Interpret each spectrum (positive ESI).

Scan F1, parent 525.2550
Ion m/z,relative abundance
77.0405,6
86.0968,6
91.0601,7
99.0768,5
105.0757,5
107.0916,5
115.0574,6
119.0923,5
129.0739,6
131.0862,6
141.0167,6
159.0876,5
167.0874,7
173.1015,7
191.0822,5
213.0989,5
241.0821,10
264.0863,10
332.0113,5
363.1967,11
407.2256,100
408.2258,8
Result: Small ions: 167.0874 C13H11+, 131.0862 C10H11+, 86.0968 C5H12N+. Elutes at 2.6 min.

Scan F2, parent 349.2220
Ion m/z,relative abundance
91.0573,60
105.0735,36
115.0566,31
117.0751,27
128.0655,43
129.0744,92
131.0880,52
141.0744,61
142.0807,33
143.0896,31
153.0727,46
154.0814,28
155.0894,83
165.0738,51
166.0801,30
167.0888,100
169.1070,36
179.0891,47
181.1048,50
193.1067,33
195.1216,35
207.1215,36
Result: No confident match or formula. Elutes at 2.3 min.

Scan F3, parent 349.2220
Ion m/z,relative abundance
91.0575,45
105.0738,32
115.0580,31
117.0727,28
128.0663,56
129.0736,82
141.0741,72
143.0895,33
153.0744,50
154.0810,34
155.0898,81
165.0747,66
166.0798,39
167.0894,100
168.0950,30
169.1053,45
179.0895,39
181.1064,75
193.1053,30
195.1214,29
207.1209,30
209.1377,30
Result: Formula candidates: C21H33O2S+ 0.78. Assuming C21H33O2S+: peaks explained: 209.1377 C13H21S+, 207.1209 C13H19S+, 195.1214 C12H19S+, 193.1053 C12H17S+, 181.1064 C11H17S+, 179.0895 C11H15S+, 169.1053 C10H17S+, 167.0894 C10H15S+, 165.0747 C10H13S+, 155.0898 C9H15S+, 153.0744 C9H13S+, 143.0895 C8H15S+, 141.0741 C8H13S+, 129.0736 C7H13S+, 115.0580 C6H11S+, 105.0738 C5H13S+, 91.0575 C4H11S+. Elutes at 2.6 min.

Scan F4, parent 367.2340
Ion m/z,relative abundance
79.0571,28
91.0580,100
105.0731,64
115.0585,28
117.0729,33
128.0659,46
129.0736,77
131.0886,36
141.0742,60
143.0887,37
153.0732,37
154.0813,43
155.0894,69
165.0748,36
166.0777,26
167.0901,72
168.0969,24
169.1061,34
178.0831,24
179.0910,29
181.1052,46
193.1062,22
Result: Formula candidates: C21H35O3S+ 0.63. Assuming C21H35O3S+: fragment formulas: 193.1062 C12H17S+, 181.1052 C11H17S+, 179.0910 C11H15S+, 169.1061 C10H17S+, 167.0901 C10H15S+, 165.0748 C10H13S+, 155.0894 C9H15S+, 141.0742 C8H13S+, 129.0736 C7H13S+, 115.0585 C6H11S+, 105.0731 C5H13S+, 91.0580 C4H11S+. Elutes at 2.6 min.

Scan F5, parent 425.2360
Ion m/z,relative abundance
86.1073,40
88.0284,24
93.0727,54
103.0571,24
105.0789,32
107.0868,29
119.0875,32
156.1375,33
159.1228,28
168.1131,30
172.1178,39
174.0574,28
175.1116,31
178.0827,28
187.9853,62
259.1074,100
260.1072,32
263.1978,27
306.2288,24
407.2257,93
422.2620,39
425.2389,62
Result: Precursor loses H2O to 407.2257. Small ions: 107.0868 C8H11+. Elutes at 2.4 min.

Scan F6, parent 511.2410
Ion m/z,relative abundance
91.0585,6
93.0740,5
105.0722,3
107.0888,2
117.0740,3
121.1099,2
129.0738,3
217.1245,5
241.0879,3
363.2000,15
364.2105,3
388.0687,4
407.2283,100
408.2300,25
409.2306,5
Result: Formula candidates: C27H35N4O4S+ 0.08. Elutes at 2.7 min.

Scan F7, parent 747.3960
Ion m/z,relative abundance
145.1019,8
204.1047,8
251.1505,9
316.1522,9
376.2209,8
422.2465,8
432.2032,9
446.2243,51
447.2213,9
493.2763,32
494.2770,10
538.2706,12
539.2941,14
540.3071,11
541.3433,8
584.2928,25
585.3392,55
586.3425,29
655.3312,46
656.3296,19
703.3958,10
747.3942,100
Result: Precursor loses C3H9NO2 to 656.3296, C6H10O5 to 585.3392. Small ions: 145.1019 C11H13+. Elutes at 2.7 min.

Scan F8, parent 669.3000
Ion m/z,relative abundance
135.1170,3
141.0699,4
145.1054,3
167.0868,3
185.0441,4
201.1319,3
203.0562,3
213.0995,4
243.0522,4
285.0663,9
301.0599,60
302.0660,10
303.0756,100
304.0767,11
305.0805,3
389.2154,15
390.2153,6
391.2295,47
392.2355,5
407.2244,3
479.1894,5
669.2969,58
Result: Unknown. Elutes at 2.3 min.

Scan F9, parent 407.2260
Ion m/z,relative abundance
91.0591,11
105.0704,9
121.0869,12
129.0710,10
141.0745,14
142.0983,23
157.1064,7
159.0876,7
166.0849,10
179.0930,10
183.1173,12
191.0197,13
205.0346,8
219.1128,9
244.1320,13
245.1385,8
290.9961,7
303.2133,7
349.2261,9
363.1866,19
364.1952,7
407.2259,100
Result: Small ions: 142.0983 C6H12N3O+, 129.0710 C10H9+, 121.0869 C5H13O3+, 105.0704 C8H9+. Elutes at 2.5 min.

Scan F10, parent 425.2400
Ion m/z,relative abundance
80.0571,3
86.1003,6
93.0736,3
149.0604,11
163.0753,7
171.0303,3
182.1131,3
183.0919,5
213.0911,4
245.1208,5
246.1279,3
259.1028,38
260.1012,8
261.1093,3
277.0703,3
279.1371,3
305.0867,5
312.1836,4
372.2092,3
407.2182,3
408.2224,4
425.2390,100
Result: Small ions: 171.0303 C7H7O5+. Elutes at 2.2 min.

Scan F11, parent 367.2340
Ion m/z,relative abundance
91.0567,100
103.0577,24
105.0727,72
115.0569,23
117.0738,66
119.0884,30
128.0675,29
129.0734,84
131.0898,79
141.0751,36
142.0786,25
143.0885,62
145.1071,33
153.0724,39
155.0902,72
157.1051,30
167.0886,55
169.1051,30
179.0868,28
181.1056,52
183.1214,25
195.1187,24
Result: Unknown. Elutes at 2.3 min.

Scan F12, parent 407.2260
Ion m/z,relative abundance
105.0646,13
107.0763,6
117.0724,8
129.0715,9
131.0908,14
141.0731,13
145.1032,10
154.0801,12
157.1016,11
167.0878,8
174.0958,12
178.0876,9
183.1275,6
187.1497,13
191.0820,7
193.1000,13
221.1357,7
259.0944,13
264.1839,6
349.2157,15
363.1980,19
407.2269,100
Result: Small ions: 157.1016 C12H13+, 129.0715 C10H9+. Elutes at 2.6 min.

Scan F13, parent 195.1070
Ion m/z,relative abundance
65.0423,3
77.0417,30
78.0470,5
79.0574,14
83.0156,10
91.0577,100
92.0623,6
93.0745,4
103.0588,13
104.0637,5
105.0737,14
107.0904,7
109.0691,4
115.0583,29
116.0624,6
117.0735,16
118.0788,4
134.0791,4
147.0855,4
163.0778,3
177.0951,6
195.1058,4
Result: Formula candidates: C8H19O3S+ 0.29. Elutes at 2.2 min.

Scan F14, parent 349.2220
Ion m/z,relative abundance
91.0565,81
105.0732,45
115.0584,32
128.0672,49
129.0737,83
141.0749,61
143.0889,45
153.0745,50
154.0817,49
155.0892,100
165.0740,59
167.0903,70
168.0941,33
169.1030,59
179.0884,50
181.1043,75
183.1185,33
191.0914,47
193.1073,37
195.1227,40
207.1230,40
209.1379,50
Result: Not annotated. Elutes at 2.7 min.

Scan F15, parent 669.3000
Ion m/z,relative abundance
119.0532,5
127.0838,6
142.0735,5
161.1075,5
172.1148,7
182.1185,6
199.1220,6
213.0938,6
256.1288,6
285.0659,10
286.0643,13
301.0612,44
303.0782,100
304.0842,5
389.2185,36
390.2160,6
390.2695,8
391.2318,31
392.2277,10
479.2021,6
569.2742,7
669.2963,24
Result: No confident match or formula. Elutes at 2.3 min.

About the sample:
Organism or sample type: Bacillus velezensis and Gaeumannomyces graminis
Instrument: Xevo G2 Q-Tof
Preparation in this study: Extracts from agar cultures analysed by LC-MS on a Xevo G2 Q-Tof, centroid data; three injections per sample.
Treatment: co-culture with G. graminis
Setting: interaction zone
Data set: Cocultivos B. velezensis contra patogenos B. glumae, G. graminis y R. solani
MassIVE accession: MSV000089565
